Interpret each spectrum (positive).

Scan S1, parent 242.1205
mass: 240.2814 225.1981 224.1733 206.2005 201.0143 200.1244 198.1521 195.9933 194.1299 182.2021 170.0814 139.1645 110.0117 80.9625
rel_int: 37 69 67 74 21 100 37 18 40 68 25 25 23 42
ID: Tentative composition C12H20NO2S+. A better scan would help confirm this. Some main peaks are unassigned, so the spectrum may be mixed. Retention time: 57 s.

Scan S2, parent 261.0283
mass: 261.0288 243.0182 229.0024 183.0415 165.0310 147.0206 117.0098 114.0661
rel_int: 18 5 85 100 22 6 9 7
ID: Likely metal adduct ion. Retention time: 139 s.

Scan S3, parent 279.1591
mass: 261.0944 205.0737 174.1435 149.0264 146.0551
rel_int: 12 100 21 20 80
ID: Tentative composition C16H23O4+. A better scan would help confirm this. Some main peaks are unassigned, so the spectrum may be mixed. Retention time: 190 s.

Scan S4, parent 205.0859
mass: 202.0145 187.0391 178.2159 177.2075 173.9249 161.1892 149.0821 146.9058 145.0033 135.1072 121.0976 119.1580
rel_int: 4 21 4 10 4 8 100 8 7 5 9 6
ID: Tentative composition C12H13O3+. A better scan would help confirm this. Some main peaks are unassigned, so the spectrum may be mixed. Retention time: 106 s.

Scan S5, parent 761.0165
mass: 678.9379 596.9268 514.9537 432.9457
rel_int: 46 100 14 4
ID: Reads as salt cluster ion (C18H27O18Na10+). A better scan would help confirm this. Retention time: 153 s.

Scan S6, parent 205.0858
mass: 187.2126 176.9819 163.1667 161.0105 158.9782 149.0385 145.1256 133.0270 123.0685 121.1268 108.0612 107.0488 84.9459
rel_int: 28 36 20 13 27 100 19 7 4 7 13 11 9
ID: Tentative composition C12H13O3+. A better scan would help confirm this. Some main peaks are unassigned, so the spectrum may be mixed. Retention time: 36 s.

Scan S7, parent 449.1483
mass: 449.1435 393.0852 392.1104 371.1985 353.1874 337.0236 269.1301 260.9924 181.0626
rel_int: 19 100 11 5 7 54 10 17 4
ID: Candidate ion formulas, none certain: C19H31O8P2+ (score 0.17, explains 76%). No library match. Retention time: 223 s.

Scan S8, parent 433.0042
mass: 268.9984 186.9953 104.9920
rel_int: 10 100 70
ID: Reads as salt cluster ion (C10H15O10Na6+). Retention time: 149 s.

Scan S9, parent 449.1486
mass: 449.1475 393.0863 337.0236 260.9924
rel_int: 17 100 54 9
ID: Neutral losses: C4H8 to 393.0863. Candidate ion formulas, none certain: C20H25N4O6S+ (score 0.09, explains 95%). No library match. Retention time: 169 s.

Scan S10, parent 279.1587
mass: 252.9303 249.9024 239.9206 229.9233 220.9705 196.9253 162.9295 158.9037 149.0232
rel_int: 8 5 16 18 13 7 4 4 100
annotation: - - - - - - - - [C8H5O3+]
ID: Ion C16H23O4+, likely [M+H]+ of C16H22O4; structure open. A better scan would help confirm this. Retention time: 39 s.
Ranked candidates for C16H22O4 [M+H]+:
- 30% Dibutyl phthalate, CCCCOC(=O)c1ccccc1C(=O)OCCCC
- 70% not listed

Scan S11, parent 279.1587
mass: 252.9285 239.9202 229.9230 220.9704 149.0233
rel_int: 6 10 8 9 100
annotation: - - - - [C8H5O3+]
ID: Ion C16H23O4+, likely [M+H]+ of C16H22O4; structure open. A better scan would help confirm this. Retention time: 87 s.
Ranked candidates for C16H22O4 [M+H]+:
- 30% Dibutyl phthalate, CCCCOC(=O)c1ccccc1C(=O)OCCCC
- 5% Diisobutyl phthalate, CC(C)COC(=O)c1ccccc1C(=O)OCC(C)C
- 3% Octyl hydrogen phthalate, CCCCCCCCOC(=O)c1ccccc1C(=O)O
- 62% not listed

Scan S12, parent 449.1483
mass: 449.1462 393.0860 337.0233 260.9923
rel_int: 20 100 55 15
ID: Neutral losses: C4H8 to 393.0860. Candidate ion formulas, none certain: C20H25N4O6S+ (score 0.23, explains 96%). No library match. Retention time: 201 s.

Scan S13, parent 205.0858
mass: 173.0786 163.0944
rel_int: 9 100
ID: Tentative composition C12H13O3+. A better scan would help confirm this. Retention time: 183 s.

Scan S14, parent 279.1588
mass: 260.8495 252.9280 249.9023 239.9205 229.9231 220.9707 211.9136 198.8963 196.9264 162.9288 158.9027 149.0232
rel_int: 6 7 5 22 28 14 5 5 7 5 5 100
annotation: - - - - - - - - - - - [C8H5O3+]
ID: Ion C16H23O4+, likely [M+H]+ of C16H22O4; structure open. A better scan would help confirm this. Retention time: 16 s.
Ranked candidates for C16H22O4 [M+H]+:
- 11% Dibutyl phthalate, CCCCOC(=O)c1ccccc1C(=O)OCCCC
- 89% not listed

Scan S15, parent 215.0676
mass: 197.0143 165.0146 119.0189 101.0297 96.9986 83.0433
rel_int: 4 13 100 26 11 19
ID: Tentative composition C11H12NaO3+. A better scan would help confirm this. Some main peaks are unassigned, so the spectrum may be mixed. Retention time: 138 s.

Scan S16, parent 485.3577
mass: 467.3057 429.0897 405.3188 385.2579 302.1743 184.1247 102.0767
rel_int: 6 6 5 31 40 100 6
annotation: - - - [C21H37O6+] - [C14H16+•] -
ID: Ion C26H49N2O6+, likely [M+H]+ of C26H48N2O6; structure open. A better scan would help confirm this. Retention time: 204 s.
Ranked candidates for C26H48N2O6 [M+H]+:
- 44% CC1(C)CC(OC(=O)CCC(=O)OC2CC(C)(C)N(CCO)C(C)(C)C2)CC(C)(C)N1CCO
- 5% CCON1C(C)(C)CC(OC(=O)CCC(=O)OC2CC(C)(C)N(OCC)C(C)(C)C2)CC1(C)C
- 51% not listed

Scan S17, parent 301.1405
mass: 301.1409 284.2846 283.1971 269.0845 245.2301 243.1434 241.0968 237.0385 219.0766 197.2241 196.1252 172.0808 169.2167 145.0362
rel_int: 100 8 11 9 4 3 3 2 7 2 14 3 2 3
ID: Tentative composition C16H22NaO4+. A better scan would help confirm this. Retention time: 166 s.

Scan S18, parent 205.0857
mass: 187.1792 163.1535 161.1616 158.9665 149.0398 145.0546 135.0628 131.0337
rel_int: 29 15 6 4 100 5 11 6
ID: Tentative composition C12H13O3+. A better scan would help confirm this. Retention time: 240 s.

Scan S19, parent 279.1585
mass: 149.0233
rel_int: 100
annotation: [C8H5O3+]
ID: [M+H]+ of C16H22O4; a weak lead is Dibutyl phthalate, CCCCOC(=O)c1ccccc1C(=O)OCCCC or something close to it. Likely class: Benzene and substituted derivatives. Retention time: 244 s.
Ranked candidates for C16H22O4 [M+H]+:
- 52% Dibutyl phthalate, CCCCOC(=O)c1ccccc1C(=O)OCCCC
- 7% Diisobutyl phthalate, CC(C)COC(=O)c1ccccc1C(=O)OCC(C)C
- 5% MEHP, CCCCC(CC)COC(=O)c1ccccc1C(=O)O
- 36% not listed

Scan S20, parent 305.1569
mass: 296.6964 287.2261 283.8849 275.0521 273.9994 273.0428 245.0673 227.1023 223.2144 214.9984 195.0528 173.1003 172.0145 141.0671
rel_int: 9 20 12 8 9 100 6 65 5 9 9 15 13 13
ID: Tentative composition C12H26NaO7+. This ion alone may not settle the call. Retention time: 150 s.

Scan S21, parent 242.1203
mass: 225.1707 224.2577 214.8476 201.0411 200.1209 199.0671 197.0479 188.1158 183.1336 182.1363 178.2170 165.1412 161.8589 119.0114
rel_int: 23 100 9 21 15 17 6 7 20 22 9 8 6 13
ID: Tentative composition C12H20NO2S+. A better scan would help confirm this. Some main peaks are unassigned, so the spectrum may be mixed. Retention time: 97 s.

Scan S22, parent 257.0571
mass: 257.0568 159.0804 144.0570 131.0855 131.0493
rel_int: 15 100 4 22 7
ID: Neutral losses: H3PO4 to 159.0804. Low-mass fragments fit 131.0855 C10H11+. Candidate ion formulas, none certain: C11H14O5P+ (score 0.24, explains 91%); C12H14ClO4+ (score 0.13, explains 91%). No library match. Retention time: 181 s.

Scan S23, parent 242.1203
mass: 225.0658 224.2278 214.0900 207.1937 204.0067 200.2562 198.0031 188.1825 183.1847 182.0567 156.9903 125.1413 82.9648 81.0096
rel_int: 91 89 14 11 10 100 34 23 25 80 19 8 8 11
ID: Neutral losses: C2H4 to 214.0900. Formula: undetermined. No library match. Retention time: 10 s.

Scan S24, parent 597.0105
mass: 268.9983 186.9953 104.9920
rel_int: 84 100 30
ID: Reads as salt cluster ion (C14H21O14Na8+). Retention time: 160 s.

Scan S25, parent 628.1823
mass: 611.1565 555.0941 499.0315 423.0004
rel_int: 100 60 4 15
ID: Neutral losses: NH3 to 611.1565. Candidate ion formulas, none certain: C22H34N3O18+ (score 0.47, explains 100%); C25H35NNaO16+ (score 0.24, explains 100%); C20H39NO19P+ (score 0.09, explains 100%). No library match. Retention time: 245 s.

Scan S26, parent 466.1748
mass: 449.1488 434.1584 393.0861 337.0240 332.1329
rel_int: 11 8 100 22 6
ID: Neutral losses: NH3 to 449.1488. Formula: undetermined. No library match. Retention time: 191 s.

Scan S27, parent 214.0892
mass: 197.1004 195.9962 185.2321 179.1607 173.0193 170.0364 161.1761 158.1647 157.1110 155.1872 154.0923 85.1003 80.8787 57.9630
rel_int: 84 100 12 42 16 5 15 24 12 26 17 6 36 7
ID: Formula: undetermined. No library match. Retention time: 21 s.

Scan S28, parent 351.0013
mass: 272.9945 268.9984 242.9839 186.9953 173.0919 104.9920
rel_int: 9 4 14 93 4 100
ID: Reads as salt cluster ion (C8H12O8Na5+). Retention time: 163 s.

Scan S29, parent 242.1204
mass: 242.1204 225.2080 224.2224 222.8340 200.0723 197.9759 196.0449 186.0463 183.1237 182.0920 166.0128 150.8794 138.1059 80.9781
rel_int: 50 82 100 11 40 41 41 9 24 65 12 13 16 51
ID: Tentative composition C12H20NO2S+. A better scan would help confirm this. Some main peaks are unassigned, so the spectrum may be mixed. Retention time: 33 s.

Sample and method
Instrument: LTQ Velos ETD
Sample: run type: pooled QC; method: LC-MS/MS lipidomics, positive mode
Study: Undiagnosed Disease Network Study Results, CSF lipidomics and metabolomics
